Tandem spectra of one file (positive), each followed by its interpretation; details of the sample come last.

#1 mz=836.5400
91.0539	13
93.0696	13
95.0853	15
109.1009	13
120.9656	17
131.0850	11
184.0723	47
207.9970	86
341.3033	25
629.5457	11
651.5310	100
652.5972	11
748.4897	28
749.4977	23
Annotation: Tentatively the lipid PS 40:6 (C46H78NO10P, [M+H]+). (p = 0.67). RT = 24.7 min.
Peaks: 91.0539: C7H7+; 93.0696: C7H9+; 95.0853: C7H11+; 109.1009: C8H13+; 131.0850: C10H11+; 184.0723: C5H15NO4P+; 341.3033: C21H41O3+; 629.5457: C41H73O4+; 748.4897: C42H71NO8P+ loss of C4H8O2

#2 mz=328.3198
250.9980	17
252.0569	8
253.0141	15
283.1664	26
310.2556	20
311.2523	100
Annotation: Tentative composition C20H42NO2+. Some main peaks are unassigned, so the spectrum may be mixed. RT = 24.8 min

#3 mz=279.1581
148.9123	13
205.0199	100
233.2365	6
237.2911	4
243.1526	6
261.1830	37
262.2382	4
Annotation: Ion formula C16H23O4+; adduct and structure open. This scan alone may not settle the call. Some main peaks are unassigned, so the spectrum may be mixed. RT = 24.9 min

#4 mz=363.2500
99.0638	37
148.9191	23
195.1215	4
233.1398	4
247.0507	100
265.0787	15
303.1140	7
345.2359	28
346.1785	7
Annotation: Tentative composition C22H35O4+. This scan alone may not settle the call. Some main peaks are unassigned, so the spectrum may be mixed. RT = 24.9 min

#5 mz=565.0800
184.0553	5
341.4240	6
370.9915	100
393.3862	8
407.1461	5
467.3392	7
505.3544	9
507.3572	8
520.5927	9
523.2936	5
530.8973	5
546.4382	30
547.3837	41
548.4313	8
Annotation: [M+H]+ of C16H26N2O16P2; a weak lead is dTDP-D-glucose, Cc1cn(C2CC(O)C(COP(=O)(O)OP(=O)(O)OC3OC(CO)C(O)C(O)C3O)O2)c(=O)[nH]c1=O or something close to it. This scan alone may not settle the call. (p = 0.54). RT = 25.0 min.
Peaks: 370.9915: C10H13O11P2+ loss of C6H14N2O5
Possible structures for C16H26N2O16P2 [M+H]+ (probability): 0.54 dTDP-D-glucose, Cc1cn(C2CC(O)C(COP(=O)(O)OP(=O)(O)OC3OC(CO)C(O)C(O)C3O)O2)c(=O)[nH]c1=O; 0.46 other

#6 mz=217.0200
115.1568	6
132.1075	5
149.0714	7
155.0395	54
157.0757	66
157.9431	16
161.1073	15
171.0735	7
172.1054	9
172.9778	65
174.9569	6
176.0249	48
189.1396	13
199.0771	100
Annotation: Not annotated. RT = 25.0 min

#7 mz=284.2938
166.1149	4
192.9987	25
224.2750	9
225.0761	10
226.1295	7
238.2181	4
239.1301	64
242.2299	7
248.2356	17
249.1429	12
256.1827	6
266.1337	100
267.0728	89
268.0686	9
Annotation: Tentative composition C18H38NO+. Some main peaks are unassigned, so the spectrum may be mixed. RT = 25.1 min

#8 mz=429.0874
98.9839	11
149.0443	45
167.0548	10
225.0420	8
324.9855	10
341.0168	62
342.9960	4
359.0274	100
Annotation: Likely siloxane background ion. (p = 0.95). RT = 25.2 min

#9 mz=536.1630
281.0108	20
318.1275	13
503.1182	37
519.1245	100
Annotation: Likely siloxane background ion. This scan alone may not settle the call. (p = 0.93). RT = 25.2 min

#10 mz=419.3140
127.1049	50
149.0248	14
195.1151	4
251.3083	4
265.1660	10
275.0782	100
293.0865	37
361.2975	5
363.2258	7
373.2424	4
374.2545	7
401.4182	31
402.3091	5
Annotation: Tentative composition C26H43O4+. This scan alone may not settle the call. Some main peaks are unassigned, so the spectrum may be mixed. RT = 25.3 min

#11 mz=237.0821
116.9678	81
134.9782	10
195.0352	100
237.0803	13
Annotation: Probably not a sample metabolite as such: calcium adduct ion, CaC8H21O3S+. (p = 0.93). RT = 25.5 min

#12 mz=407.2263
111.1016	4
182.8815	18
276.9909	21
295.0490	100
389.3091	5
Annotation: Ion formula C20H39O4S2+; adduct and structure open. This scan alone may not settle the call. Some main peaks are unassigned, so the spectrum may be mixed. RT = 25.6 min

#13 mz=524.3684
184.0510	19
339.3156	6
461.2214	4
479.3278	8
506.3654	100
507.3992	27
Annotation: Tentative composition C26H55NO7P+. RT = 25.7 min

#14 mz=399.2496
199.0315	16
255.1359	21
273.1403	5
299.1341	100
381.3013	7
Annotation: Ion formula C18H40O7P+; adduct and structure open. This scan alone may not settle the call. Some main peaks are unassigned, so the spectrum may be mixed. RT = 25.9 min

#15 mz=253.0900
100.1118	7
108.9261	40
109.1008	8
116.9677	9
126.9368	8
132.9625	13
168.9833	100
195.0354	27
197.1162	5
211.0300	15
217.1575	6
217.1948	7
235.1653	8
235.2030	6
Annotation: By mass alone: 109.1008 C8H13+. RT = 25.9 min

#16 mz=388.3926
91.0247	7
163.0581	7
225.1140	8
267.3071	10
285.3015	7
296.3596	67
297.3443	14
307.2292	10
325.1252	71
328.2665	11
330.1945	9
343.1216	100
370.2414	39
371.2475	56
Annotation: Tentative composition C27H50N+. This scan alone may not settle the call. RT = 26.0 min

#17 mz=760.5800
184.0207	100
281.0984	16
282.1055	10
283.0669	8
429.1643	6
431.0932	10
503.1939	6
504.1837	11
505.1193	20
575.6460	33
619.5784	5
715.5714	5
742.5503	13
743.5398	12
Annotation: Tentative composition C42H83NO8P+. RT = 26.0 min

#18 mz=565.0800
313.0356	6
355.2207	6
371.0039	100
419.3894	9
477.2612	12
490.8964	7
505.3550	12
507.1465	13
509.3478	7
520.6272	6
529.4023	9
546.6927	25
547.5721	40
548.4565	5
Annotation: Tentative composition C16H27N2O16P2+. RT = 26.0 min

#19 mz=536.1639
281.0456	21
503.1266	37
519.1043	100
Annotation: Likely siloxane background ion. This scan alone may not settle the call. (p = 0.93). RT = 26.3 min

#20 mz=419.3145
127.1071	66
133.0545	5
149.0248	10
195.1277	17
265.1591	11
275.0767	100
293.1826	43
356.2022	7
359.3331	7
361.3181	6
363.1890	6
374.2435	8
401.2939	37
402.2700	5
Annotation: Tentative composition C26H43O4+. This scan alone may not settle the call. Some main peaks are unassigned, so the spectrum may be mixed. RT = 26.3 min

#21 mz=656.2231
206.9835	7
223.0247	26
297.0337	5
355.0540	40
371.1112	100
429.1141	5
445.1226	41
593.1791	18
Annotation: Likely siloxane background ion. This scan alone may not settle the call. (p = 0.93). RT = 26.4 min

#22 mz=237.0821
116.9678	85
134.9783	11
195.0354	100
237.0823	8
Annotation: Probably not a sample metabolite as such: calcium adduct ion, CaC8H21O3S+. (p = 0.93). RT = 26.5 min

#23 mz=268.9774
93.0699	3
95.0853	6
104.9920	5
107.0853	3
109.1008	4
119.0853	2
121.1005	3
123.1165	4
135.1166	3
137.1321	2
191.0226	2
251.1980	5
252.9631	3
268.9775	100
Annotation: Unknown. RT = 26.5 min

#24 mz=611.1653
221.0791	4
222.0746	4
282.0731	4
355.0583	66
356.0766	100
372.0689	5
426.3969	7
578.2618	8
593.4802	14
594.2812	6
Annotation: Likely siloxane background ion. This scan alone may not settle the call. (p = 0.93). RT = 26.6 min

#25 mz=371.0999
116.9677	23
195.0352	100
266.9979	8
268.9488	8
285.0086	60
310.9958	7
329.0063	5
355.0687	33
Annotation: Likely siloxane background ion. (p = 0.95). RT = 26.7 min

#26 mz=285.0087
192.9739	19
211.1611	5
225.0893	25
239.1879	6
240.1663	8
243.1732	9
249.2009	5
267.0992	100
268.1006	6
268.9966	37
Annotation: Likely inorganic or metal-containing ion. This scan alone may not settle the call. (p = 0.78). RT = 26.8 min

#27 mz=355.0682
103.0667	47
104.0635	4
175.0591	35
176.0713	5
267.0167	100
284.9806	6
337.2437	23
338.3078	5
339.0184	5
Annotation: Likely siloxane background ion. This scan alone may not settle the call. (p = 0.93). RT = 26.8 min

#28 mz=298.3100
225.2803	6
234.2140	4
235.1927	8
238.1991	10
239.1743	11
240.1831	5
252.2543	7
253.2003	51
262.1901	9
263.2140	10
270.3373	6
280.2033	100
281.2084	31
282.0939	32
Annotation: Tentative composition C19H40NO+. This scan alone may not settle the call. Some main peaks are unassigned, so the spectrum may be mixed. RT = 26.9 min

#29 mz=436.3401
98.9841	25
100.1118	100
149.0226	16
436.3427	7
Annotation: Formula candidates: C26H46NO4+ 0.40. By mass alone: 100.1118 C6H14N+. RT = 26.9 min

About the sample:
Source: Mus musculus
MS platform: LTQ Orbitrap Velos
Method: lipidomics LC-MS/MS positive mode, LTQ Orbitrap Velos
Time: 4 days
Material: lung
Study: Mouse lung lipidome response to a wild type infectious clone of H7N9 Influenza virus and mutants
